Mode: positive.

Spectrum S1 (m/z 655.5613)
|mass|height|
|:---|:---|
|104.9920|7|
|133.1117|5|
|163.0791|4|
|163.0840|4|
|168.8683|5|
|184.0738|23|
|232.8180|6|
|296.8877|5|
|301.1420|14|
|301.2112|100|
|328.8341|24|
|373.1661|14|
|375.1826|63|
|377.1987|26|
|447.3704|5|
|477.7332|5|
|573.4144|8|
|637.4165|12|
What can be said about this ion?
Best ion formula, uncertain: C38H75N2O6+. A better scan would help confirm this. Eluted at 8.8 min.

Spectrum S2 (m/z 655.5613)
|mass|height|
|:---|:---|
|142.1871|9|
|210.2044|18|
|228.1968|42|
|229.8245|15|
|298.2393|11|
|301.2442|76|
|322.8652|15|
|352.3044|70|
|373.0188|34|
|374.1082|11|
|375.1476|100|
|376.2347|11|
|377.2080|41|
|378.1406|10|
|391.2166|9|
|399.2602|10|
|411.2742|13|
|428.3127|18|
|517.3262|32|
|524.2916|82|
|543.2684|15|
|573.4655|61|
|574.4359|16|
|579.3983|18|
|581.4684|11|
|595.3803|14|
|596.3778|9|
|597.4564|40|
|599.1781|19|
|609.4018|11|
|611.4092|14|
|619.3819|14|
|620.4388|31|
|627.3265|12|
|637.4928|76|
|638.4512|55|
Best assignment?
Best ion formula, uncertain: C38H75N2O6+. A better scan would help confirm this. Much of the strong signal is not assigned to this ion. Eluted at 8.8 min.

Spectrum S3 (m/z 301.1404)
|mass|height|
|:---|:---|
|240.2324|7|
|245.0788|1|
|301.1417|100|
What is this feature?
Best ion formula, uncertain: C16H22NaO4+. A better scan would help confirm this. Eluted at 8.9 min.

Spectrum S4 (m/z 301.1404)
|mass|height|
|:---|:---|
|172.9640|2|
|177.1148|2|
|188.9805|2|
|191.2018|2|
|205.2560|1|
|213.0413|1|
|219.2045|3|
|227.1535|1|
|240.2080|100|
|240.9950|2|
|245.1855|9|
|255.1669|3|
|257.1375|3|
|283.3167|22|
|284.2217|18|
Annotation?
Best ion formula, uncertain: C16H22NaO4+. Much of the strong signal is not assigned to this ion. Eluted at 8.9 min.

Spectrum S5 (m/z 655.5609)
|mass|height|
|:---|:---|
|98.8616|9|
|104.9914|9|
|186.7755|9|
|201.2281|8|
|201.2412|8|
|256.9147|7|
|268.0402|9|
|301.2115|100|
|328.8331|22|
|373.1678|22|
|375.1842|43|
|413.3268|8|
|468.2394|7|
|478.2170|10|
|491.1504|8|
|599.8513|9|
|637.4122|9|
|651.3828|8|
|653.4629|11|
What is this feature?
Best ion formula, uncertain: C38H75N2O6+. Eluted at 9.0 min.
Peaks: 301.2115 = C15H29N2O4+ | 413.3268 = C24H45O5+

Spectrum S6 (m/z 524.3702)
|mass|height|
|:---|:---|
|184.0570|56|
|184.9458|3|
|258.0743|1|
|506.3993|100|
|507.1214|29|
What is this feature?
The ion is C26H55NO7P+. Much of the strong signal is not assigned to this ion. Eluted at 9.1 min.

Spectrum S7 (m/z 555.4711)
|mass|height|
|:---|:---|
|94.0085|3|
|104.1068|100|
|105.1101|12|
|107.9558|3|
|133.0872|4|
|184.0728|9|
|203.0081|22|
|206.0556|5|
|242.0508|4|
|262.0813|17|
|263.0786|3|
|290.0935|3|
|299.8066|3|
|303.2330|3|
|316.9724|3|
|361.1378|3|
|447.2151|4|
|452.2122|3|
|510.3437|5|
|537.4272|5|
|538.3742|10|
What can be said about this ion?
By mass alone: 104.1068 C5H14NO+. Ranked ion formulas (unconfirmed): C32H63N2O5+ (41% of fragment height). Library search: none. Eluted at 9.1 min.

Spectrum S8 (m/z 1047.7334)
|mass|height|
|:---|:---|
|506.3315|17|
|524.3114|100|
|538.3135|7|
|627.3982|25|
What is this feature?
Best ion formula, uncertain: C52H109N2O14P2+. A better scan would help confirm this. Much of the strong signal is not assigned to this ion. Eluted at 9.2 min.

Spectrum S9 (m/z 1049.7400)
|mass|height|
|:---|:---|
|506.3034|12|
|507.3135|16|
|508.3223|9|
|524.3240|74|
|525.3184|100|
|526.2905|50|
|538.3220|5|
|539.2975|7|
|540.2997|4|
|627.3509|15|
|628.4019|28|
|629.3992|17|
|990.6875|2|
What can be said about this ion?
Best ion formula, uncertain: C52H109N2O14P2+. What was isolated is the M+2 isotope of that ion. Eluted at 9.2 min.

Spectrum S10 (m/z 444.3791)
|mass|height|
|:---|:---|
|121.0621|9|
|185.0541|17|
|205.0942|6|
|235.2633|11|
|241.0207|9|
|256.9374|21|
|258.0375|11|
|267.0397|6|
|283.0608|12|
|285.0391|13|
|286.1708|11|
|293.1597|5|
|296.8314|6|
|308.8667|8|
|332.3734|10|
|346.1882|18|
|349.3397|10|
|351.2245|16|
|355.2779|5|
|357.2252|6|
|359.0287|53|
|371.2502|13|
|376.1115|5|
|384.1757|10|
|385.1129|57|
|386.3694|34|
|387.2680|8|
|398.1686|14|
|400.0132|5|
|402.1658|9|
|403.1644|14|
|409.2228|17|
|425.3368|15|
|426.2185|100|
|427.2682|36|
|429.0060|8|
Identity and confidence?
Best ion formula, uncertain: C24H50N3O4+. A better scan would help confirm this. Much of the strong signal is not assigned to this ion. Eluted at 9.8 min.

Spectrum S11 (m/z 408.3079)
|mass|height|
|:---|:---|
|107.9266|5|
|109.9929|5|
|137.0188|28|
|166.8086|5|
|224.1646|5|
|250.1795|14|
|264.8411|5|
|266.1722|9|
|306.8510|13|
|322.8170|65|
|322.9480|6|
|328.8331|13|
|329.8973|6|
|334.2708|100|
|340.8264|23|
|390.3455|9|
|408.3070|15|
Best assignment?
Best ion formula, uncertain: C22H43NNaO4+. This ion alone may not settle the call. Eluted at 9.9 min.

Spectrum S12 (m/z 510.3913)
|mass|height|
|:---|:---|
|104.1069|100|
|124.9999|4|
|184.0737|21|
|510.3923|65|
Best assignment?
Probably LPC O-18:0, C26H56NO6P, as [M+H]+. Eluted at 10.1 min.
Peaks: 104.1069 = C5H14NO+ | 184.0737 = C5H15NO4P+ | 510.3923 = C26H57NO6P+ (precursor)

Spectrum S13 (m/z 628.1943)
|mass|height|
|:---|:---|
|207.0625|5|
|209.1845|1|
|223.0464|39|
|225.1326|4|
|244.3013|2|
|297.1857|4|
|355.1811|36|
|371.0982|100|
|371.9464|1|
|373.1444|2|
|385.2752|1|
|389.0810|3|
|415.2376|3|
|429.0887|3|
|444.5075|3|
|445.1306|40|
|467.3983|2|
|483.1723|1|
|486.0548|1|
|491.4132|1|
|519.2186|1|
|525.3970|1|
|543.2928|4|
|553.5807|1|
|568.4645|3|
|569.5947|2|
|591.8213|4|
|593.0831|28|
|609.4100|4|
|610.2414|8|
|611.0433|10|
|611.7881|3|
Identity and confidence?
Likely siloxane background ion. A better scan would help confirm this. Eluted at 10.2 min.

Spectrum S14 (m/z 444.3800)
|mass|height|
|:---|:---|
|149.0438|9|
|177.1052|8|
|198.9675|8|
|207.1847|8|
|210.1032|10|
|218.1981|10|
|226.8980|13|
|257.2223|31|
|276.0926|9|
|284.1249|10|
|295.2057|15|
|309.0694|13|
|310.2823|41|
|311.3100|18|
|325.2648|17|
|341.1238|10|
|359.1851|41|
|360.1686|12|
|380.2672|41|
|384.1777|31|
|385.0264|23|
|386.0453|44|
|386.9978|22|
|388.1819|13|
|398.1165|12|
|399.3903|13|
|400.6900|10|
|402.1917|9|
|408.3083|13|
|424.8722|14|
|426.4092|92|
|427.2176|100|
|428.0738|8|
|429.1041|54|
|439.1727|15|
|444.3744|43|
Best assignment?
Likely siloxane background ion. A better scan would help confirm this. Eluted at 10.3 min.

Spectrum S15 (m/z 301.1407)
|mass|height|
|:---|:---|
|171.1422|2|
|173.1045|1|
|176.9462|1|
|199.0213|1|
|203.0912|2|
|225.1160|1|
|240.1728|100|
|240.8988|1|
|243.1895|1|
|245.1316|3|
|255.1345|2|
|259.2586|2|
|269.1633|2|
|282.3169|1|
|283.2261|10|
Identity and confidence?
The ion is C16H22NaO4+. This ion alone may not settle the call. Much of the strong signal is not assigned to this ion. Eluted at 10.5 min.

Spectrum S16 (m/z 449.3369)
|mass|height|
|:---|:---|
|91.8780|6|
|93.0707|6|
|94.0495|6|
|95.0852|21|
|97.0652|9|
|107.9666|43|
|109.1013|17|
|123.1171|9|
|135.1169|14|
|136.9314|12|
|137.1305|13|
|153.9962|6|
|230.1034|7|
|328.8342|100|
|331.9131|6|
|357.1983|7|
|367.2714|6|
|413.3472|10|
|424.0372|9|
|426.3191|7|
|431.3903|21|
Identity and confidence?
Best ion formula, uncertain: C26H45N2O4+. A better scan would help confirm this. Eluted at 10.7 min.

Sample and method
Species: Homo sapiens
MS platform: LTQ Velos ETD
Clinical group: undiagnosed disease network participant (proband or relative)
Material: blood plasma
Method: LC-MS/MS lipidomics, positive mode
Project: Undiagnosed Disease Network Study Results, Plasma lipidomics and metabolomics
